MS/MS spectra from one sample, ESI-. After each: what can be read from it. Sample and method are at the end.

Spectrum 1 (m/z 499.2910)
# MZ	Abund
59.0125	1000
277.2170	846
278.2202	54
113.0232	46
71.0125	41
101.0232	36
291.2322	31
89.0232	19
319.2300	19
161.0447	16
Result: Tentative composition C26H43O9-. This spectrum alone may not be enough to confirm it. Collision energy 27.5.

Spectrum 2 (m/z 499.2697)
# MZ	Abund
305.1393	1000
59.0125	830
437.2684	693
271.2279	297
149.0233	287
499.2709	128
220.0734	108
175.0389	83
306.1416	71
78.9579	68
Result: Tentative composition C29H39O7-. Collision energy 27.5.

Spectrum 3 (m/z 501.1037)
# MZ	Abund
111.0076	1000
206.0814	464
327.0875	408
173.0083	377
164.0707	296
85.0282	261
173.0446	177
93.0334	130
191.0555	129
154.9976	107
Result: Likely metal adduct ion. Collision energy 27.5.

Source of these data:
Organism listed for the study: Citrus trifoliata
Acquired on: Q Exactive
Dataset: Reference metabolome of Citrus trifoliata, several tissues, redundant spectra removed
